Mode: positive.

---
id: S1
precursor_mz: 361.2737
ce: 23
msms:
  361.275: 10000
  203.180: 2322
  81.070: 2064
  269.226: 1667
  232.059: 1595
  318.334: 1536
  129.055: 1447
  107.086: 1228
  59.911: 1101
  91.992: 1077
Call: C23H37O3+; most likely C23H36O3 as [M+H]+. No structure assigned. Confidence 0.74. tR 239 s.
Structure candidates for C23H36O3 [M+H]+, most likely first: Drostanolone propionate, CCC(=O)OC1CCC2C3CCC4CC(=O)C(C)CC4(C)C3CCC12C 44%; none of these 56%
Assigned peaks: 81.070 C6H9+; 107.086 C8H11+; 129.055 C6H9O3+; 203.180 C15H23+; 269.226 C20H29+; 361.275 precursor

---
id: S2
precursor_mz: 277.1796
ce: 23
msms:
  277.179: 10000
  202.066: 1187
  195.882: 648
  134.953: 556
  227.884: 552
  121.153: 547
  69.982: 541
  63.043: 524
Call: Ion formula probably C17H25O3+. This scan alone may not settle the call. tR 240 s.

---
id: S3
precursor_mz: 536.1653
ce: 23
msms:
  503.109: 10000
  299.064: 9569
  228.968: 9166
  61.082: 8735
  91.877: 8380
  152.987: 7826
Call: Likely siloxane background ion. This scan alone may not settle the call. Confidence 0.93. tR 242 s.

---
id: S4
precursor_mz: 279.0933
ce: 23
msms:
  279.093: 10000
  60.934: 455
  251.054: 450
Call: Ion formula probably C18H16OP+. This scan alone may not settle the call. tR 242 s.

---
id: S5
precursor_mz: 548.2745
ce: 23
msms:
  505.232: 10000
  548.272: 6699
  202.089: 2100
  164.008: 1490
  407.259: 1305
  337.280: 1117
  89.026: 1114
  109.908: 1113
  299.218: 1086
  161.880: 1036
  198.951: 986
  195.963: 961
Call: A weak lead: LPE 22:6, C27H44NO7P, [M+Na]+. This ion alone may not settle the call. Confidence 0.55. tR 239 s.
Assigned peaks: 164.008 C2H8NNaO4P+; 195.963 C3H3NO7P+; 407.259 C23H38NO3P+•; 505.232 C25H39NaO7P+; 548.272 precursor

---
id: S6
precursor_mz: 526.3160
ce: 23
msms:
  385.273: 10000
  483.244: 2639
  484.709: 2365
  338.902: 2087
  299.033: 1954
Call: Ion formula probably C31H44NO6+. Confidence 0.51. The spectrum may be mixed. tR 245 s.
Assigned peaks: 385.273 C25H37O3+

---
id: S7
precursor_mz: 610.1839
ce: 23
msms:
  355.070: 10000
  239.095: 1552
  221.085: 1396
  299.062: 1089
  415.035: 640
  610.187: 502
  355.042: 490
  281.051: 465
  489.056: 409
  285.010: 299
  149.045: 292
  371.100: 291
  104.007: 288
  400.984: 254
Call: Likely siloxane background ion. Confidence 0.95. tR 243 s.

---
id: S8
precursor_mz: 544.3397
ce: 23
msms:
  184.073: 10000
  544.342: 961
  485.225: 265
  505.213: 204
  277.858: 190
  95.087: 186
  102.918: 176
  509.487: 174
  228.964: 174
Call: A weak lead: LPC 20:4, C28H50NO7P, [M+H]+. Confidence 0.63. tR 246 s.
Assigned peaks: 184.073 C5H15NO4P+; 544.342 precursor

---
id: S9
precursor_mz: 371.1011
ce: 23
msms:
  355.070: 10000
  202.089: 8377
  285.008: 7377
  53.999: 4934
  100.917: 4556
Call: Likely siloxane background ion. This scan alone may not settle the call. Confidence 0.93. tR 241 s.

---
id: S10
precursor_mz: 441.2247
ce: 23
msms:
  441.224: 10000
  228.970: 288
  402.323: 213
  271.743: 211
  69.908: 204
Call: Ion formula probably C24H34NaO6+. This ion alone may not settle the call. tR 246 s.

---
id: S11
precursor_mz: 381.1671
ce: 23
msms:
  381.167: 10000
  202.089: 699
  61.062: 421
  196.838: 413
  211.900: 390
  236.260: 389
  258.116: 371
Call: Ion formula probably C21H26NaO5+. This ion alone may not settle the call. tR 240 s.

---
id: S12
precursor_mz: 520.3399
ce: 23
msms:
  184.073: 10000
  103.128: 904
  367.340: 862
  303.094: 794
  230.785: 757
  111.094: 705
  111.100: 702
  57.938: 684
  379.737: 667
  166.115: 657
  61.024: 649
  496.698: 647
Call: A weak lead: LPC 18:2, C26H50NO7P, [M+H]+. Confidence 0.53. tR 241 s.
Assigned peaks: 184.073 C5H15NO4P+

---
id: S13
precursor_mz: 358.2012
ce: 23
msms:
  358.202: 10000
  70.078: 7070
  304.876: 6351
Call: Ion formula probably C21H28NO4+. This scan alone may not settle the call. Confidence 0.73. tR 240 s.

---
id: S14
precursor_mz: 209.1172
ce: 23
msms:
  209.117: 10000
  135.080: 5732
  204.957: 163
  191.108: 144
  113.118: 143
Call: C12H17O3+; most likely C12H16O3 as [M+H]+. No structure assigned. Confidence 0.71. tR 242 s.
Structure candidates for C12H16O3 [M+H]+, most likely first: ethyl 2-(4-methoxyphenyl)propanoate, CCOC(=O)C(C)c1ccc(OC)cc1 10%; none of these 90%
Assigned peaks: 135.080 C9H11O+; 209.117 precursor

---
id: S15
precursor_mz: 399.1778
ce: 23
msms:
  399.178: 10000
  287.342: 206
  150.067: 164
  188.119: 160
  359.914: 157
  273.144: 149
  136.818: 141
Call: Ion formula probably C21H28NaO6+. This scan alone may not settle the call. tR 241 s.

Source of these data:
Species: Homo sapiens
MS platform: Thermo Orbitrap Exploris 240
Material: cultured fibroblast cells
Treatment: mock infection
Time: 48 hours post infection
Strain: HFF-hTERT fibroblasts
Sample: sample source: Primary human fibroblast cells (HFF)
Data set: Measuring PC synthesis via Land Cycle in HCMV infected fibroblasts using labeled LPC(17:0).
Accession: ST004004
